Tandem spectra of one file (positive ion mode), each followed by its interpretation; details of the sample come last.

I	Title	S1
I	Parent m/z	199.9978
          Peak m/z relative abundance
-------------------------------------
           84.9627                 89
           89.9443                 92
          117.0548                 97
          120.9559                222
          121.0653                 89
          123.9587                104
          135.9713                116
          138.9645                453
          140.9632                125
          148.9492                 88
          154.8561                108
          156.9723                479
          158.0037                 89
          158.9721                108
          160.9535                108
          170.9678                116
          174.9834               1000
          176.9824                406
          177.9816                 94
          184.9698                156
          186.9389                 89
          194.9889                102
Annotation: Likely inorganic or metal-containing ion. Confidence 0.65. Eluted at 73 s.

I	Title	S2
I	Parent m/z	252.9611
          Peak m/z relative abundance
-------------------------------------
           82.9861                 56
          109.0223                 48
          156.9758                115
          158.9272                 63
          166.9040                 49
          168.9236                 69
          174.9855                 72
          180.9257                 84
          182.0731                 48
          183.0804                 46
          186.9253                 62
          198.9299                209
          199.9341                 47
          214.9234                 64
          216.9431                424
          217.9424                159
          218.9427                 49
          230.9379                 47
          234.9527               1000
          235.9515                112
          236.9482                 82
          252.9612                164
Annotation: Likely inorganic or metal-containing ion. Confidence 0.65. Eluted at 86 s.

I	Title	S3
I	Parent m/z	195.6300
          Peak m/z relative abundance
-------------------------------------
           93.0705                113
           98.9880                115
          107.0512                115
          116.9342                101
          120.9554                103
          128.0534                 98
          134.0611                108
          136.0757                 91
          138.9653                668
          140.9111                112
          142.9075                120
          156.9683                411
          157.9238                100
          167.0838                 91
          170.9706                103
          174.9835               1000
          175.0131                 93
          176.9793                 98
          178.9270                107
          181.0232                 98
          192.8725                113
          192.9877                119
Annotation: Likely inorganic or metal-containing ion. Confidence 0.65. Eluted at 96 s.

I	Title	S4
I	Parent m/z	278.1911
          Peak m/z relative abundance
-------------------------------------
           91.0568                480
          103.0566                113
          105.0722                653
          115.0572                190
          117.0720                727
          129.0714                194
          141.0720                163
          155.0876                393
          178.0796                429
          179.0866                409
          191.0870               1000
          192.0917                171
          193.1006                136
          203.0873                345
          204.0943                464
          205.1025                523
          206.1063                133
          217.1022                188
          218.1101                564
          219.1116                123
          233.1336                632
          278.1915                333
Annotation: Ion formula C20H24N+; adduct and structure open. Likely class: Dibenzocycloheptenes. This scan alone may not settle the call. Confidence 0.98. Eluted at 102 s.
Fragment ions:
- 129.0714 C10H9+
- 178.0796 C14H10+•
- 179.0866 C14H11+ (C6H13N lost)
- 191.0870 C15H11+ (C5H13N lost)
- 204.0943 C16H12+•
- 205.1025 C16H13+ (C4H11N lost)
- 218.1101 C17H14+•
- 233.1336 C18H17+ (C2H7N lost)
- 278.1915 C20H24N+ precursor

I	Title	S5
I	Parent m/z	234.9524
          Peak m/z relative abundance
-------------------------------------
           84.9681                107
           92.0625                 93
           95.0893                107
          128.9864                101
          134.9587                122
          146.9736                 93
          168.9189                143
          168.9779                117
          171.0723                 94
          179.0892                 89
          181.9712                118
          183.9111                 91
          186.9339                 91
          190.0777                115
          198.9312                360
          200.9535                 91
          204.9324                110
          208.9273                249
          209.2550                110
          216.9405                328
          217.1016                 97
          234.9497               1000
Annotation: Likely inorganic or metal-containing ion. Confidence 0.65. Eluted at 102 s.

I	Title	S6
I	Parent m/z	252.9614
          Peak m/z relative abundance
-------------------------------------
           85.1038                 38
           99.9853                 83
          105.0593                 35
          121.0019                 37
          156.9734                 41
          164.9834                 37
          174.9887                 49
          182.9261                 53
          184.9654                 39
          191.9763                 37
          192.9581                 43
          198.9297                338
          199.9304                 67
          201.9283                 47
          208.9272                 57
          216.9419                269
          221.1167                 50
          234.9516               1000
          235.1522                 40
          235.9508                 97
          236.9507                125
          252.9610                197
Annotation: Likely inorganic or metal-containing ion. Confidence 0.80. Eluted at 106 s.

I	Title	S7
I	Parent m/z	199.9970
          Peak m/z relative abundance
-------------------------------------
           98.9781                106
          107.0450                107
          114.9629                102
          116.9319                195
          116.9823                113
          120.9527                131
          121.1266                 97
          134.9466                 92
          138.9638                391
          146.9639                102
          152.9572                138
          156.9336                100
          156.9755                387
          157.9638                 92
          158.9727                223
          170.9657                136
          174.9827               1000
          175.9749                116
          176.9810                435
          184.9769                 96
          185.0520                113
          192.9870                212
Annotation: Likely inorganic or metal-containing ion. Confidence 0.65. Eluted at 112 s.

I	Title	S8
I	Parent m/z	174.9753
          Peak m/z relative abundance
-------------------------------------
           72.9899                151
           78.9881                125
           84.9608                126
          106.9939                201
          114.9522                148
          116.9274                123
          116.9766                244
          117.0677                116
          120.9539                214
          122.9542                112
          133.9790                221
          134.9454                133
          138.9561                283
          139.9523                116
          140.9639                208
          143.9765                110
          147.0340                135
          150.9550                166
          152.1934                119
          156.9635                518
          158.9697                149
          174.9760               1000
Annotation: Likely inorganic or metal-containing ion. Confidence 0.65. Eluted at 118 s.

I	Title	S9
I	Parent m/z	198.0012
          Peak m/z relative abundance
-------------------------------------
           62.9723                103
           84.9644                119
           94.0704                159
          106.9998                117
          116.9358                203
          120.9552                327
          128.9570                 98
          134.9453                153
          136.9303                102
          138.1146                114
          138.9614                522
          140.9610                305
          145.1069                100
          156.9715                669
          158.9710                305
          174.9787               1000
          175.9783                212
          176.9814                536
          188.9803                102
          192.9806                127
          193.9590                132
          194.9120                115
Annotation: Likely inorganic or metal-containing ion. Confidence 0.65. Eluted at 126 s.

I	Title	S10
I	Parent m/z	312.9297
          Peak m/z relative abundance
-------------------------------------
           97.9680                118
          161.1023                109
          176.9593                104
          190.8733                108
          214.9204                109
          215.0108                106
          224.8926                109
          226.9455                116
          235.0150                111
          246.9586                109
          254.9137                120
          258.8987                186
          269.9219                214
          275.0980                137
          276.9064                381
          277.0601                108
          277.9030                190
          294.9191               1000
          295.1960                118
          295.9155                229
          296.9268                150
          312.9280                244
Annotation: Likely inorganic or metal-containing ion. Confidence 0.65. Eluted at 130 s.

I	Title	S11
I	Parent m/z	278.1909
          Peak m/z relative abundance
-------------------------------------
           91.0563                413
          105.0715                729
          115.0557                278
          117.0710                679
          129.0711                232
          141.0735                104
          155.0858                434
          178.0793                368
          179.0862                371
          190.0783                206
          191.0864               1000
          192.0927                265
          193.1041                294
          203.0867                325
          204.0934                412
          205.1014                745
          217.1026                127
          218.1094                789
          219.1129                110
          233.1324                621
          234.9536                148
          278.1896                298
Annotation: Ion formula C20H24N+; adduct and structure open. This scan alone may not settle the call. Confidence 0.98. Eluted at 134 s.
Fragment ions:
- 105.0715 C8H9+
- 115.0557 C9H7+
- 117.0710 C9H9+
- 129.0711 C10H9+
- 155.0858 C12H11+
- 178.0793 C14H10+•
- 179.0862 C14H11+ (C6H13N lost)
- 190.0783 C15H10+•
- 191.0864 C15H11+ (C5H13N lost)
- 218.1094 C17H14+•
- 278.1896 C20H24N+ precursor

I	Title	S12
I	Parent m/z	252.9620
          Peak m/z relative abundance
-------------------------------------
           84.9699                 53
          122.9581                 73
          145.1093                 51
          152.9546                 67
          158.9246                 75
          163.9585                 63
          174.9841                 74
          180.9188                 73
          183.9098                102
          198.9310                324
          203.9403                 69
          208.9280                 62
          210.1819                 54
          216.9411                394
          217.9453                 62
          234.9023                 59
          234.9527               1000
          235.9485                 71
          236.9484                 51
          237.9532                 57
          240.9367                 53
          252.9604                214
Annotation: Best ion formula, uncertain: C4H6N4O3PS2+. Confidence 0.54. Eluted at 137 s.

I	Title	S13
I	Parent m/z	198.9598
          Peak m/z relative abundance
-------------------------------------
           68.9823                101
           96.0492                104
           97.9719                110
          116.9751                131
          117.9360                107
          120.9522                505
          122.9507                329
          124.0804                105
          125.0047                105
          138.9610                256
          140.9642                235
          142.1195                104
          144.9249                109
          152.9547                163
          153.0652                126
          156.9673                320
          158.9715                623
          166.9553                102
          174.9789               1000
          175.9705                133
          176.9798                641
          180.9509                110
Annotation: Likely inorganic or metal-containing ion. Confidence 0.65. Eluted at 146 s.

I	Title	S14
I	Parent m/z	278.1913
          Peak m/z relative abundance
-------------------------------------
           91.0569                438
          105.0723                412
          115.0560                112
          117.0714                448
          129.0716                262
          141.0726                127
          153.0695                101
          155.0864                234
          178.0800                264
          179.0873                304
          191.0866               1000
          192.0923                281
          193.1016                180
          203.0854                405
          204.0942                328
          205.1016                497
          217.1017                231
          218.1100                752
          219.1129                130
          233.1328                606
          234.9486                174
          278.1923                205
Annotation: Ion formula C20H24N+; adduct and structure open. Likely class: Dibenzocycloheptenes. This scan alone may not settle the call. Confidence 0.98. Eluted at 166 s.
Fragment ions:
- 117.0714 C9H9+
- 129.0716 C10H9+
- 155.0864 C12H11+
- 179.0873 C14H11+ (C6H13N lost)
- 191.0866 C15H11+ (C5H13N lost)
- 193.1016 C15H13+ (C5H11N lost)
- 204.0942 C16H12+•
- 205.1016 C16H13+ (C4H11N lost)
- 218.1100 C17H14+•
- 278.1923 C20H24N+ precursor

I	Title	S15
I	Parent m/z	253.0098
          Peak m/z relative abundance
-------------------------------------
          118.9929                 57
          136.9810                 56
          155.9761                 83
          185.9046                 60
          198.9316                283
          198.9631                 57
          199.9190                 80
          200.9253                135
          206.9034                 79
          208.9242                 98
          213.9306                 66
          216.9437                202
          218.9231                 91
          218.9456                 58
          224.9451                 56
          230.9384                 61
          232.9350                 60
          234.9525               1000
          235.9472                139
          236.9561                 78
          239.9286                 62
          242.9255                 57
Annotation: Likely inorganic or metal-containing ion. Confidence 0.65. Eluted at 173 s.

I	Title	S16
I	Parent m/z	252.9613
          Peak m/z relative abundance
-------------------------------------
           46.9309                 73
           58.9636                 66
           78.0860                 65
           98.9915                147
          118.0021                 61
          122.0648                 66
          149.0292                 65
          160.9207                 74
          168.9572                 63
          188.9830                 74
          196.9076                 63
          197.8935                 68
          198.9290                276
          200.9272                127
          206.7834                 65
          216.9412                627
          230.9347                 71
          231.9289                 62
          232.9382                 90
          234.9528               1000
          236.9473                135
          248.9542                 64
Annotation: Likely inorganic or metal-containing ion. Confidence 0.65. Eluted at 178 s.

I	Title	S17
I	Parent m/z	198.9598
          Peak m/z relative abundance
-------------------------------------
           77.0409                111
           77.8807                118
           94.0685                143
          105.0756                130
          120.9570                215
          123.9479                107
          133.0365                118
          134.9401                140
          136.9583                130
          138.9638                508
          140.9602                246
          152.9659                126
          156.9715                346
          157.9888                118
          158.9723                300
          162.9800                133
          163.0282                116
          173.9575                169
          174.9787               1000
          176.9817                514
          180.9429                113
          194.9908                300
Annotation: Likely inorganic or metal-containing ion. Confidence 0.65. Eluted at 181 s.

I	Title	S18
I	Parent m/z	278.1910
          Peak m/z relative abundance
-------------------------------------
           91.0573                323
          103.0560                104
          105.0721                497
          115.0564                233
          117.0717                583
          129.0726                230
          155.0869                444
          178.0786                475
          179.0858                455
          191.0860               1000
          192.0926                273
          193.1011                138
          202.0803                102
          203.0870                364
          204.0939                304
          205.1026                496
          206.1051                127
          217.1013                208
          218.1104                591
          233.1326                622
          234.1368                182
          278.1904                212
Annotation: Ion formula C20H24N+; adduct and structure open. This scan alone may not settle the call. Eluted at 198 s.

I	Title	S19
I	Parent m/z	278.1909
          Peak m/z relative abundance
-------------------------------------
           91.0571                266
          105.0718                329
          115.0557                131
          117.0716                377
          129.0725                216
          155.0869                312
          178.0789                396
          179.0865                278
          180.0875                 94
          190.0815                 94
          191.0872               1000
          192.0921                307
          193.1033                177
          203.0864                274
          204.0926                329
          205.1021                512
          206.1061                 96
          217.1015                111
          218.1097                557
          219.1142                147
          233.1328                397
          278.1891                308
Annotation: Ion formula C20H24N+; adduct and structure open. This scan alone may not settle the call. Confidence 0.97. Eluted at 260 s.
Fragment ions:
- 115.0557 C9H7+
- 117.0716 C9H9+
- 155.0869 C12H11+
- 178.0789 C14H10+•
- 179.0865 C14H11+ (C6H13N lost)
- 191.0872 C15H11+ (C5H13N lost)
- 193.1033 C15H13+ (C5H11N lost)
- 205.1021 C16H13+ (C4H11N lost)
- 218.1097 C17H14+•
- 278.1891 C20H24N+ precursor

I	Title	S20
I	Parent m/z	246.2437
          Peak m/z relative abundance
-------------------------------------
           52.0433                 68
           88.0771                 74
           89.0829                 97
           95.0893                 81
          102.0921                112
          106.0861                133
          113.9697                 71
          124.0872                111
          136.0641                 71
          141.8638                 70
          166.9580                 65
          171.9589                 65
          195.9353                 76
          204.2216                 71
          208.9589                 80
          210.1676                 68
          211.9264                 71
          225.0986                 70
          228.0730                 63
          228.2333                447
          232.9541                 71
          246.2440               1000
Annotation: Ion formula C14H32NO2+; adduct and structure open. Eluted at 273 s.

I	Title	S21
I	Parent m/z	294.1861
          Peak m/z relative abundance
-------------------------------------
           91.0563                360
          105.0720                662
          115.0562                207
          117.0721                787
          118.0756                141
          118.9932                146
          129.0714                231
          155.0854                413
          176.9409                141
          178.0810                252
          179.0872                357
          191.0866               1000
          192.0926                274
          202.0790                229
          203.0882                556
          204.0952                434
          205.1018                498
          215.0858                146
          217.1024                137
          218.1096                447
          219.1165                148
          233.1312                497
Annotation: Ion formula C20H24NO+; adduct and structure open. This scan alone may not settle the call. Much of the strong signal is not assigned to this ion. Eluted at 284 s.

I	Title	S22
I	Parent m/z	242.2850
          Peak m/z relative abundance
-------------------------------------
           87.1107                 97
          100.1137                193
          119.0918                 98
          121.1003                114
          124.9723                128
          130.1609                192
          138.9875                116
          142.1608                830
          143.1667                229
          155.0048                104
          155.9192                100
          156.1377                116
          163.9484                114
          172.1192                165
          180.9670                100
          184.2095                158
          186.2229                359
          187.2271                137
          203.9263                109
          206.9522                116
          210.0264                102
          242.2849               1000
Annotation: Ion formula C16H36N+; adduct and structure open. Eluted at 286 s.

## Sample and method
MS platform: maXis
This injection: method: C18 reverse phase, positive ESI LC-MS/MS; run type: blank
Tags: Metabolomics
